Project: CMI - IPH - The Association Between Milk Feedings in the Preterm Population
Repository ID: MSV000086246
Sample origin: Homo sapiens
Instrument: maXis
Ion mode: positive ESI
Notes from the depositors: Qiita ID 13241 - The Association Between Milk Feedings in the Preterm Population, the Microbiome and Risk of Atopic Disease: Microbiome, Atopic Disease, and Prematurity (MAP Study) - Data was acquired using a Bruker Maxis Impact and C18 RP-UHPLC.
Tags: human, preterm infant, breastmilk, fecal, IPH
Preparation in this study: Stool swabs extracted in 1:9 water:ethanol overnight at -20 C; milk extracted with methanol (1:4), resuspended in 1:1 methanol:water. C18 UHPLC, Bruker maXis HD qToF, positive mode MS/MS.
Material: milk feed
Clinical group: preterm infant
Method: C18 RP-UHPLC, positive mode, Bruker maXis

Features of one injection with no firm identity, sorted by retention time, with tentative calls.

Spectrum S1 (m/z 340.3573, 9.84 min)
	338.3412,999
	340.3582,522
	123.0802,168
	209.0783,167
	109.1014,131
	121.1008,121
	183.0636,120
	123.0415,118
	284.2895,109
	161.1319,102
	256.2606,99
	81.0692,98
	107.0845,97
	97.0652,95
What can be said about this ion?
Composition C22H46NO+; not identified further.

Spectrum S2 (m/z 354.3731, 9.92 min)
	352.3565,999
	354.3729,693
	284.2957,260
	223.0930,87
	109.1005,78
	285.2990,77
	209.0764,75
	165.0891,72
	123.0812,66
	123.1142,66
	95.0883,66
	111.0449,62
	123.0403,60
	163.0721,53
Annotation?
Best ion formula, uncertain: C23H48NO+. A better scan would help confirm this.

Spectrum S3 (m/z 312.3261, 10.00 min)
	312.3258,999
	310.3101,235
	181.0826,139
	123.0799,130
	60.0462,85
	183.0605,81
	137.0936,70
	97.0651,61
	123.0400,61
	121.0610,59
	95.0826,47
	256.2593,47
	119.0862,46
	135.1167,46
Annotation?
Likely formula C20H41NO ([M+H]+, ion C20H42NO+).

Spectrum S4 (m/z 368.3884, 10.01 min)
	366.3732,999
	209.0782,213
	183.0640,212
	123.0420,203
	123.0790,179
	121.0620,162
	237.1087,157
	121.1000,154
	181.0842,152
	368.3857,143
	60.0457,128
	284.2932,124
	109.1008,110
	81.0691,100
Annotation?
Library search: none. Formula candidates: C24H50NO+ 0.39. Small ions: 121.1000 C9H13+, 109.1008 C8H13+, 81.0691 C6H9+.

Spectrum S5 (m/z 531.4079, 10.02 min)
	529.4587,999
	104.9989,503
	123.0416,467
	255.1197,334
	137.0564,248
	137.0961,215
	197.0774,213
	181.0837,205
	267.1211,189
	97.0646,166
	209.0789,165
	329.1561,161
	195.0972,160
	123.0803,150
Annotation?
Composition C30H59O5S+; not identified further. A better scan would help confirm this. Some main peaks are unassigned, so the spectrum may be mixed.

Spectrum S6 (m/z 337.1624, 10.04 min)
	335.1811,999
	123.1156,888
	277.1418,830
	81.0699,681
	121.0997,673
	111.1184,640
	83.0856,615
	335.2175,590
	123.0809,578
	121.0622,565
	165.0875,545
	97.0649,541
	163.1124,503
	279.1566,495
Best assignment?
Best ion formula, uncertain: C16H26NaO6+. This spectrum alone may not be enough to confirm it. Confidence 0.66.
Peak formulas, by exact mass: m/z 165.0875 C8H14NaO2+ | m/z 123.1156 C9H15+ | m/z 123.0809 C8H11O+ | m/z 121.0622 C6H10NaO+ | m/z 97.0649 C6H9O+ | m/z 83.0856 C6H11+ | m/z 81.0699 C6H9+

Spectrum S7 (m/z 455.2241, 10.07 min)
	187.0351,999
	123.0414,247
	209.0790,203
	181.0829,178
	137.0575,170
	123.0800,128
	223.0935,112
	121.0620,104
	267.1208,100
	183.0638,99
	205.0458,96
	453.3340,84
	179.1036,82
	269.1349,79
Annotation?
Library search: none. Formula candidates: C21H36NaO9+ 0.11.

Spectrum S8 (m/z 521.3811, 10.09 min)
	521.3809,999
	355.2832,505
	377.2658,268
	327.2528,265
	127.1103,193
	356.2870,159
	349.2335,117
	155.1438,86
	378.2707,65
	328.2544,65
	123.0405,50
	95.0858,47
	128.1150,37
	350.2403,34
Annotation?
Best ion formula, uncertain: C29H54NaO6+.
Peak formulas, by exact mass: m/z 521.3809 precursor | m/z 377.2658 C21H38NaO4+ | m/z 355.2832 C21H39O4+ | m/z 349.2335 C19H34NaO4+ | m/z 327.2528 C19H35O4+ | m/z 123.0405 C5H8NaO2+ | m/z 95.0858 C7H11+
